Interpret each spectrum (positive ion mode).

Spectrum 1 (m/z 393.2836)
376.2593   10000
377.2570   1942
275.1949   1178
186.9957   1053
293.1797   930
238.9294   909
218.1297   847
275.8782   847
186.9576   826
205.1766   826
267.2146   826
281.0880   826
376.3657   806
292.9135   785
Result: Tentatively CC(C)(C)C(=O)Nc1cc(NC(=O)C(C)(C)C)cc(NC(=O)C(C)(C)C)c1 (C21H33N3O3, [M+NH4]+). Likely class: Benzene and substituted derivatives. A better scan would help confirm this. Observed at 6.1 min.
Ranked candidates for C21H33N3O3 [M+NH4]+: CC(C)(C)C(=O)Nc1cc(NC(=O)C(C)(C)C)cc(NC(=O)C(C)(C)C)c1 (0.61); N-[3,5-bis(2-methylbutanoylamino)phenyl]-2-methylbutanamide, CCC(C)C(=O)Nc1cc(NC(=O)C(C)CC)cc(NC(=O)C(C)CC)c1 (0.04); something else (0.35)
Peak assignments: 218.1297 C12H16N3O+; 376.2593 C21H34N3O3+; 377.2570 C20H33N4O3+

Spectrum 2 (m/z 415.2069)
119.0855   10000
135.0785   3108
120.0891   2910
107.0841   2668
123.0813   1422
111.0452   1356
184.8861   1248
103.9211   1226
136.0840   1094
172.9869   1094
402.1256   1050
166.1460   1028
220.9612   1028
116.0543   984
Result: Likely formula C22H32O6 ([M+Na]+, ion C22H32NaO6+). Observed at 6.3 min.
Peak assignments: 111.0452 C6H7O2+; 119.0855 C9H11+; 123.0813 C8H11O+; 135.0785 C7H12NaO+

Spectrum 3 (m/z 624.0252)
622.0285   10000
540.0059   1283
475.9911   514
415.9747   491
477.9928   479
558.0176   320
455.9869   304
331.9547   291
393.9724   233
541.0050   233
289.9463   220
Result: Reads as inorganic or metal-containing ion. A better scan would help confirm this. Observed at 6.5 min.

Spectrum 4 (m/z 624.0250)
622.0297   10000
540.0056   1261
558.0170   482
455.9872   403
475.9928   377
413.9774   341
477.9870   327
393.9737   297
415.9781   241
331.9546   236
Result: Reads as inorganic or metal-containing ion. A better scan would help confirm this. Observed at 6.6 min.

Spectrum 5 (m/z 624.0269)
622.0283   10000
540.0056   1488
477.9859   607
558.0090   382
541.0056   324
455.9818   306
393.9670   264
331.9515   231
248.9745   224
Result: Reads as inorganic or metal-containing ion. A better scan would help confirm this. Observed at 6.6 min.

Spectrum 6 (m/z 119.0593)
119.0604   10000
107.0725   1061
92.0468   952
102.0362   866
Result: Ion formula probably C7H7N2+. A better scan would help confirm this. Observed at 6.8 min.

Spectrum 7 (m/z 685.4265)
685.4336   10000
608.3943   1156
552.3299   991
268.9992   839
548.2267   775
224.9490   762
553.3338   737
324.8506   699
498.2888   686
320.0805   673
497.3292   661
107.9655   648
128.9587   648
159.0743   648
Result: Ion formula probably C42H63NaO4P+. Another ion of the same compound would help confirm this. Observed at 8.2 min.

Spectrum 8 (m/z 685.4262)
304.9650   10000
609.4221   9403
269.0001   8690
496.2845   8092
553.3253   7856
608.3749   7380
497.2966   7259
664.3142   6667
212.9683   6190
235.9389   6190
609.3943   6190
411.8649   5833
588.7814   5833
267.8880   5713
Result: Ion formula probably C42H63NaO4P+. Another ion of the same compound would help confirm this. Observed at 8.2 min.

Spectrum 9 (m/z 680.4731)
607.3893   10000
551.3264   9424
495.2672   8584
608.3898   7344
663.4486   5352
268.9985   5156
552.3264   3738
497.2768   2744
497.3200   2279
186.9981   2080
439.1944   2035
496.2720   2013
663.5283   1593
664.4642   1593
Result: Ion formula probably C42H67NO4P+. Observed at 8.2 min.
Peak assignments: 495.2672 C30H40O4P+; 497.2768 C30H42O4P+; 497.3200 C31H46O3P+; 551.3264 C34H48O4P+; 552.3264 C33H47NO4P+; 607.3893 C38H56O4P+; 608.3898 C37H55NO4P+; 663.4486 C42H64O4P+

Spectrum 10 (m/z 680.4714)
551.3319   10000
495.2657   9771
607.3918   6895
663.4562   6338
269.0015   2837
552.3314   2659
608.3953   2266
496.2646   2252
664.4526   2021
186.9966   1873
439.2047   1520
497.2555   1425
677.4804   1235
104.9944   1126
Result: Ion formula probably C42H67NO4P+. Observed at 8.8 min.
Peak assignments: 439.2047 C26H32O4P+; 495.2657 C30H40O4P+; 496.2646 C29H39NO4P+; 551.3319 C34H48O4P+; 607.3918 C38H56O4P+; 663.4562 C42H64O4P+; 664.4526 C41H63NO4P+

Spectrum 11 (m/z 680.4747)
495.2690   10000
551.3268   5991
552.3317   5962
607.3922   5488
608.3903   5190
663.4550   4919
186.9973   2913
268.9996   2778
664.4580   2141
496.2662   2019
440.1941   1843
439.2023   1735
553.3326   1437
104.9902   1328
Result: Ion formula probably C42H67NO4P+. Likely class: Organic phosphoric acids and derivatives. Observed at 8.9 min.
Peak assignments: 439.2023 C26H32O4P+; 440.1941 C25H31NO4P+; 495.2690 C30H40O4P+; 496.2662 C29H39NO4P+; 551.3268 C34H48O4P+; 607.3922 C38H56O4P+; 608.3903 C37H55NO4P+; 663.4550 C42H64O4P+

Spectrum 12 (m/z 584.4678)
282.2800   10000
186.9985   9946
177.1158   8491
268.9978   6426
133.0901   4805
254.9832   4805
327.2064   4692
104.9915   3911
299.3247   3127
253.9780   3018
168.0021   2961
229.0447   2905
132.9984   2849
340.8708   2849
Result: Ion formula probably C30H66NO9+. A better scan would help confirm this. Much of the strong signal is not assigned to this ion. Observed at 8.9 min.

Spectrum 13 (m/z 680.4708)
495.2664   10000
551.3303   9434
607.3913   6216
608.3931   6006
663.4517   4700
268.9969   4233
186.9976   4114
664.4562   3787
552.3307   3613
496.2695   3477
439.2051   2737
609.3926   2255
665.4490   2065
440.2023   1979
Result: Ion formula probably C42H67NO4P+. Likely class: Organic phosphoric acids and derivatives. A better scan would help confirm this. Observed at 8.9 min.
Peak assignments: 439.2051 C26H32O4P+; 440.2023 C25H31NO4P+; 495.2664 C30H40O4P+; 551.3303 C34H48O4P+; 607.3913 C38H56O4P+; 608.3931 C37H55NO4P+; 663.4517 C42H64O4P+; 664.4562 C41H63NO4P+

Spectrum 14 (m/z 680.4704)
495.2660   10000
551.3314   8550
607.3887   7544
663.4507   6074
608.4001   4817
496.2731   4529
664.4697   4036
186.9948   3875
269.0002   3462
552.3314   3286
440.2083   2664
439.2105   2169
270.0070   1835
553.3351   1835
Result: Likely Tris(2,4-di-tert-butylphenyl)phosphate, CC(C)(C)c1ccc(OP(=O)(Oc2ccc(C(C)(C)C)cc2C(C)(C)C)Oc2ccc(C(C)(C)C)cc2C(C)(C)C)c(C(C)(C)C)c1 (C42H63O4P, [M+NH4]+). Likely class: Organic phosphoric acids and derivatives. A better scan would help confirm this. Observed at 8.9 min.
Ranked candidates for C42H63O4P [M+NH4]+: Tris(2,4-di-tert-butylphenyl)phosphate, CC(C)(C)c1ccc(OP(=O)(Oc2ccc(C(C)(C)C)cc2C(C)(C)C)Oc2ccc(C(C)(C)C)cc2C(C)(C)C)c(C(C)(C)C)c1 (0.75); something else (0.25)
Peak assignments: 495.2660 C30H40O4P+; 551.3314 C34H48O4P+; 607.3887 C38H56O4P+; 663.4507 C42H64O4P+

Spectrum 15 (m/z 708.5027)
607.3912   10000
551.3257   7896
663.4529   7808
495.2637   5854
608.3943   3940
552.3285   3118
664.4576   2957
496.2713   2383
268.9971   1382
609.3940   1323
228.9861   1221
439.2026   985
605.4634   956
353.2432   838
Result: Candidate ion formulas, none certain: C40H70NO9+ (82% of fragment height). Neutral losses: C2H7N to 663.4529. Observed at 8.9 min.

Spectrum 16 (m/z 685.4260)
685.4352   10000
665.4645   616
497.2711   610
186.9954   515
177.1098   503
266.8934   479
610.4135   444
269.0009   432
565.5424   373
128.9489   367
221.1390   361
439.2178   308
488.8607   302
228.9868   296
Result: Ion formula probably C42H63NaO4P+. Another ion of the same compound would help confirm this. Observed at 9.2 min.

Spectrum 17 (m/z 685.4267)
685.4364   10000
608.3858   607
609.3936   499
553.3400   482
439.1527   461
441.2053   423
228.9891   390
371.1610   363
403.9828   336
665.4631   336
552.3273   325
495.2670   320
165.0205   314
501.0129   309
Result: Ion formula probably C42H63NaO4P+. Another ion of the same compound would help confirm this. Observed at 9.3 min.

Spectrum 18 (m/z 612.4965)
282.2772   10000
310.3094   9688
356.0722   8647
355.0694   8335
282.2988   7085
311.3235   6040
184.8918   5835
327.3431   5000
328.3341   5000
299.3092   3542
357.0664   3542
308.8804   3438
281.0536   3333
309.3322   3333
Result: Unassigned. Observed at 9.6 min.

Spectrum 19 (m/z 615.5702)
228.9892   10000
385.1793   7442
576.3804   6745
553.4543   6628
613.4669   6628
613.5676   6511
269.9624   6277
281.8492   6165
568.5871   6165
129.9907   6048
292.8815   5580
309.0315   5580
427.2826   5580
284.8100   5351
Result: Ion formula probably C38H76N2NaO2+. Another ion of the same compound would help confirm this. Observed at 9.7 min.

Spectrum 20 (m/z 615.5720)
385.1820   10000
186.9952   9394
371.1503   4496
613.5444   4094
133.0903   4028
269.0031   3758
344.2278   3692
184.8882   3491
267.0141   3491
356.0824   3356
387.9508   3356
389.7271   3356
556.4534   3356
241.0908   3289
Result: Ion formula probably C38H76N2NaO2+. Another ion of the same compound would help confirm this. Observed at 9.7 min.

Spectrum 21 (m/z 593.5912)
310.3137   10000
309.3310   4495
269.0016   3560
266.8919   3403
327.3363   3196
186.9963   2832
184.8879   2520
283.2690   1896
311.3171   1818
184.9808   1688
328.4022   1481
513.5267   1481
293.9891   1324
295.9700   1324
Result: Ion formula probably C38H77N2O2+. Much of the strong signal is not assigned to this ion. Observed at 9.7 min.

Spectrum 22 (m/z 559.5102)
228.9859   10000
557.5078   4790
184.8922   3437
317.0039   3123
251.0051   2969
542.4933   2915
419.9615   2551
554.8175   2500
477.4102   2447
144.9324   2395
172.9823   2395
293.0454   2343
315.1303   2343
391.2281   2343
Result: Ion formula probably C34H68N2NaO2+. Another ion of the same compound would help confirm this. Observed at 9.8 min.

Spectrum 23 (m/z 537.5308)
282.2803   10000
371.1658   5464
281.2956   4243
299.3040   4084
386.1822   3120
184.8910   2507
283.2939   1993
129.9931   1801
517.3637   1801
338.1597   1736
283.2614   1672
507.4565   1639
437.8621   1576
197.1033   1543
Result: Ion formula probably C34H69N2O2+. Much of the strong signal is not assigned to this ion. Observed at 9.8 min.

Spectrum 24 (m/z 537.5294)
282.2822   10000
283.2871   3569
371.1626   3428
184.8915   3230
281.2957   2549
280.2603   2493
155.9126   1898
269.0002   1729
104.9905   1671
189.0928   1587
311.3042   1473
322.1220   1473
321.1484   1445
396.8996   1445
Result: Ion formula probably C34H69N2O2+. A better scan would help confirm this. Much of the strong signal is not assigned to this ion. Observed at 9.8 min.

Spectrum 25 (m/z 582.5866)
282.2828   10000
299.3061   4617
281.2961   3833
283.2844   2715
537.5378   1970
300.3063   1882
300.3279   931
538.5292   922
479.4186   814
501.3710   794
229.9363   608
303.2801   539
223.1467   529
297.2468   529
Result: Ion formula probably C36H76N3O2+. A better scan would help confirm this. Observed at 9.9 min.

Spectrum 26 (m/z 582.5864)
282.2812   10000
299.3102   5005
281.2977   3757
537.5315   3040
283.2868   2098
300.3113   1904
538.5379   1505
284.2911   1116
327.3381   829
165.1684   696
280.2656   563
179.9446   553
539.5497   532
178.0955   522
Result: Tentatively N-[2-(hexadecanoylamino)ethyl]octadecanamide, CCCCCCCCCCCCCCCCCC(=O)NCCNC(=O)CCCCCCCCCCCCCCC or a related isomer (C36H72N2O2, [M+NH4]+). Observed at 9.9 min.
Ranked candidates for C36H72N2O2 [M+NH4]+: N-[2-(hexadecanoylamino)ethyl]octadecanamide, CCCCCCCCCCCCCCCCCC(=O)NCCNC(=O)CCCCCCCCCCCCCCC (0.70); something else (0.30)
Peak assignments: 280.2656 C18H34NO+; 281.2977 C18H37N2+; 282.2812 C18H36NO+; 327.3381 C20H43N2O+; 537.5315 C34H69N2O2+; 539.5497 C34H71N2O2+

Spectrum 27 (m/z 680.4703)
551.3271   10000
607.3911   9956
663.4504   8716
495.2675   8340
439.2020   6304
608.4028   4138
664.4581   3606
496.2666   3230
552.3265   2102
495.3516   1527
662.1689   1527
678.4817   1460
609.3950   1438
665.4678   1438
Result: Ion formula probably C42H67NO4P+. Likely class: Organic phosphoric acids and derivatives. A better scan would help confirm this. Observed at 9.9 min.
Peak assignments: 439.2020 C26H32O4P+; 495.2675 C30H40O4P+; 496.2666 C29H39NO4P+; 551.3271 C34H48O4P+; 552.3265 C33H47NO4P+; 607.3911 C38H56O4P+; 663.4504 C42H64O4P+

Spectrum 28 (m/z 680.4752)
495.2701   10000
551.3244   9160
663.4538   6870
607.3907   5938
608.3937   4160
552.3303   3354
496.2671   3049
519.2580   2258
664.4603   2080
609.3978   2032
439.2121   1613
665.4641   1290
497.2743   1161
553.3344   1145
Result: Ion formula probably C42H67NO4P+. Likely class: Organic phosphoric acids and derivatives. Observed at 9.9 min.
Peak assignments: 495.2701 C30H40O4P+; 496.2671 C29H39NO4P+; 551.3244 C34H48O4P+; 607.3907 C38H56O4P+; 663.4538 C42H64O4P+

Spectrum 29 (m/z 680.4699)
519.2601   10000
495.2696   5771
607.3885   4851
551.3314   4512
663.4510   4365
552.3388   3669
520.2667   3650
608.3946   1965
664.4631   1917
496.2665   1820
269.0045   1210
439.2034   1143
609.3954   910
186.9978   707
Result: Ion formula probably C42H67NO4P+. Likely class: Organic phosphoric acids and derivatives. A better scan would help confirm this. Observed at 9.9 min.
Peak assignments: 439.2034 C26H32O4P+; 495.2696 C30H40O4P+; 496.2665 C29H39NO4P+; 551.3314 C34H48O4P+; 607.3885 C38H56O4P+; 663.4510 C42H64O4P+

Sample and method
Acquired on: impact
Material: sea surface water
Method: injection 20 uL
Extract: carbon solid-phase filter
Data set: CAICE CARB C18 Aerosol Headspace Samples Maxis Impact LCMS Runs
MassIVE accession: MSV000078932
